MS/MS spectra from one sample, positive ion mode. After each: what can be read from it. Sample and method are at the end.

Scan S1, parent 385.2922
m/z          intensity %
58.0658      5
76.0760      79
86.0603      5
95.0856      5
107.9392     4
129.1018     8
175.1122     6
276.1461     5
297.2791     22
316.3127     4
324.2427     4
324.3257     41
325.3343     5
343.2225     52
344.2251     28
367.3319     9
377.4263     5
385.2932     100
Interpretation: Fragments with one fitting formula: 95.0856 C7H11+, 86.0603 C4H8NO+, 76.0760 C3H10NO+, 58.0658 C3H8N+. Retention 7.2 min.

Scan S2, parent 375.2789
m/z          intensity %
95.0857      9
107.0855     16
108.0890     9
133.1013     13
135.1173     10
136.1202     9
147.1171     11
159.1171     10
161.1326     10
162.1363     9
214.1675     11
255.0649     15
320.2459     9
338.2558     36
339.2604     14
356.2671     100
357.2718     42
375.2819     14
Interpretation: Fragments with one fitting formula: 161.1326 C12H17+, 159.1171 C12H15+, 147.1171 C11H15+, 135.1173 C10H15+, 133.1013 C10H13+, 107.0855 C8H11+, 95.0857 C7H11+. Retention 5.8 min.

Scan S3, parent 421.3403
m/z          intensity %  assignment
80.9483      5
89.8960      3
90.9697      3
90.9767      5
126.0525     72           C4H9NNaO2+
142.1214     3
296.2947     27           C19H38NO+
297.6762     3
316.3858     3
318.2769     42           C19H37NNaO+
363.3340     51           C21H44N2NaO+
364.3390     5
421.3403     100          C23H46N2NaO3+ (precursor)
Interpretation: Likely pendecamaine, CCCCCCCCCCCCCCCC(=O)NCCC[N+](C)(C)CC(=O)[O-] or a close isomer (C23H46N2O3, [M+Na]+). Confidence 0.77. Retention 6.2 min.
Structure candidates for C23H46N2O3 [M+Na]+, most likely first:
- pendecamaine, CCCCCCCCCCCCCCCC(=O)NCCC[N+](C)(C)CC(=O)[O-] (0.77)
- none of these (0.23)

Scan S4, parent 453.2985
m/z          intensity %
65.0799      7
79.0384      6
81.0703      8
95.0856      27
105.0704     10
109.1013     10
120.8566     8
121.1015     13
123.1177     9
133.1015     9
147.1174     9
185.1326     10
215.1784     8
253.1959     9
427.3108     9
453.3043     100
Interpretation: Formula candidates: C29H41O4+, score 0.23. Fragments with one fitting formula: 147.1174 C11H15+, 133.1015 C10H13+, 121.1015 C9H13+, 109.1013 C8H13+, 105.0704 C8H9+, 95.0856 C7H11+, 81.0703 C6H9+, 79.0384 C2H7O3+. Retention 4.8 min.

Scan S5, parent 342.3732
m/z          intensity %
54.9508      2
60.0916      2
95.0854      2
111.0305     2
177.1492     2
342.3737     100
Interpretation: Composition C22H48NO+; not identified further. A better scan would help confirm this. Retention 5.7 min.

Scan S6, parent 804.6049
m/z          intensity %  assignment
57.0704      30           C4H9+
71.0860      21           C5H11+
73.0653      12           C4H9O+
85.1013      23           C6H13+
87.0442      15           C4H7O2+
89.0599      100          C4H9O2+
117.0912     4            C6H13O2+
133.0860     58           C6H13O3+
155.8930     3
177.1115     6            C8H17O4+
200.9512     4
643.0552     3
Interpretation: [M+NH4]+ of C40H82O14; a weak lead is CCCCCCCCCCCCCCOCCOCCOCCOCCOCCOCCOCCOCCOCCOCCOCCOCCOCCO or something close to it. Likely class: Organooxygen compounds. Confidence 0.51. Retention 7.7 min.
Structure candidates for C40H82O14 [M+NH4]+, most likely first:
- CCCCCCCCCCCCCCOCCOCCOCCOCCOCCOCCOCCOCCOCCOCCOCCOCCOCCO (0.51)
- none of these (0.49)

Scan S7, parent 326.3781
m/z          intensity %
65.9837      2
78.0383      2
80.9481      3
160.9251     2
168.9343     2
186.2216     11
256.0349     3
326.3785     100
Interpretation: [M]+ of C22H48N; a weak lead is Didecyl-dimethylammonium, CCCCCCCCCC[N+](C)(C)CCCCCCCCCC or something close to it. Retention 7.3 min.

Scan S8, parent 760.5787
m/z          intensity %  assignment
57.0703      24           C4H9+
71.0859      29           C5H11+
73.0653      5            C4H9O+
85.1016      13           C6H13+
87.0443      7            C4H7O2+
89.0599      100          C4H9O2+
95.8595      3
97.1014      5            C7H13+
117.0914     6            C6H13O2+
133.0862     47           C6H13O3+
161.1180     3
177.1122     14           C8H17O4+
226.9517     5
475.7339     4
Interpretation: [M+NH4]+ of C38H78O13; a weak lead is CCCCCCCCCCCCCCOCCOCCOCCOCCOCCOCCOCCOCCOCCOCCOCCOCCO or something close to it. Likely class: Organooxygen compounds. Confidence 0.52. Retention 7.7 min.
Structure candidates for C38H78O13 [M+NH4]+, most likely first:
- CCCCCCCCCCCCCCOCCOCCOCCOCCOCCOCCOCCOCCOCCOCCOCCOCCO (0.52)
- none of these (0.48)

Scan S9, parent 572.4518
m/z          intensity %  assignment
97.1014      8            C7H13+
125.0964     5            C8H13O+
215.1282     85           C11H19O4+
216.1318     5
283.2629     100          C18H35O2+
284.2674     8
572.4528     14           C32H62NO7+ (precursor)
Interpretation: Best ion formula, uncertain: C32H62NO7+. Confidence 0.67. Retention 7.1 min.
Structure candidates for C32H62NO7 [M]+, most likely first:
- CCCCCCCCCCCCCCCC(=O)OCC[N+](C)(CCO)CCOC(=O)CCCCCCCC(=O)O (in silico) (0.14)
- none of these (0.86)

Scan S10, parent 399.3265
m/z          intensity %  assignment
64.9778      11
83.0860      8            C6H11+
101.0964     8            C6H13O+
102.9424     7
158.1082     7            C12H14+•
173.0966     8            C12H13O+
175.1125     8            C12H15O+
195.9727     8
199.0741     12
201.1273     10           C14H17O+
215.1441     32           C15H19O+
219.1374     11           C14H19O2+
233.1544     31           C15H21O2+
245.1546     15           C16H21O2+
262.9239     8
331.2213     8
381.3128     10
399.3268     100          C27H43O2+ (precursor)
Interpretation: Best ion formula, uncertain: C27H43O2+. Confidence 0.74. Retention 7.4 min.

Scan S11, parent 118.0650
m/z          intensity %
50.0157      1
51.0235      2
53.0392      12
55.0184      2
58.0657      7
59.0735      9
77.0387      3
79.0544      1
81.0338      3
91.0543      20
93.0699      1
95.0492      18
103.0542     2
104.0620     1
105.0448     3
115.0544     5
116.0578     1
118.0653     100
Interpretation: Best ion formula, uncertain: C8H8N+. Retention 5.8 min.

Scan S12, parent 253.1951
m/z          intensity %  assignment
75.0052      3
84.9068      3
109.1246     3
116.0553     3
117.0697     3            C9H9+
155.0846     6
159.1169     8            C12H15+
171.1168     4            C13H15+
173.1330     4            C13H17+
197.1331     14           C15H17+
210.1418     3
211.1491     14           C16H19+
253.1952     100          C19H25+ (precursor)
Interpretation: Best ion formula, uncertain: C19H25+. Possibly formed in the source. Confidence 0.74. Retention 6.3 min.

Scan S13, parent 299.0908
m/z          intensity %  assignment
96.8954      10
107.0492     51           C7H7O+
107.0858     18
145.1012     59
148.9540     10
159.1167     12
161.1324     9
167.0874     9
171.1170     11
177.0547     10           C10H9O3+
179.0342     24           C9H7O4+
193.0495     100          C10H9O4+
197.0444     22           C9H9O5+
222.9851     9
253.1962     40
262.2655     10
271.0927     13
299.0909     44           C17H15O5+ (precursor)
Interpretation: Best ion formula, uncertain: C17H15O5+. Confidence 0.74. Retention 5.0 min.

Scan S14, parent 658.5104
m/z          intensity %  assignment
57.0704      28           C4H9+
59.9859      3
71.0859      22           C5H11+
71.8863      4
85.1013      18           C6H13+
87.0442      6            C4H7O2+
89.0600      100          C4H9O2+
91.9106      5
117.0911     5            C6H13O2+
133.0859     37           C6H13O3+
177.1125     18           C8H17O4+
196.1767     4
280.7107     5
587.1816     6
Interpretation: [M+NH4]+ of C33H68O11; a weak lead is C13-Alcohol-10-ethoxylate, CCCCCCCCCCCCCOCCOCCOCCOCCOCCOCCOCCOCCOCCOCCO or something close to it. Likely class: Organooxygen compounds. Confidence 0.52. Retention 7.4 min.
Structure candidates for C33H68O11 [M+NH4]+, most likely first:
- C13-Alcohol-10-ethoxylate, CCCCCCCCCCCCCOCCOCCOCCOCCOCCOCCOCCOCCOCCOCCO (0.27)
- CC(C)CCCCCCCCCCOCCOCCOCCOCCOCCOCCOCCOCCOCCOCCO (0.04)
- none of these (0.69)

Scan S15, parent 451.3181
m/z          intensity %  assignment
57.0704      15           C4H9+
71.0859      15           C5H11+
74.9458      4
85.1013      6            C6H13+
89.0599      47
93.0535      4
133.0864     19
348.2269     4
451.3187     100          C25H48KO4+ (precursor)
Interpretation: Best ion formula, uncertain: C25H48KO4+. Another ion of the same compound would help confirm this. Confidence 0.67. Retention 7.1 min.

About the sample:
Organism: Rattus norvegicus
MS platform: Q Exactive
Preparation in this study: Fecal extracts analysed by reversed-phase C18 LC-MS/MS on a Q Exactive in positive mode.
Sample: material: feces; setting: normal light-dark cycle; treatment: prebiotic diet
Dataset: ONR Primary - Rat - fecal
MassIVE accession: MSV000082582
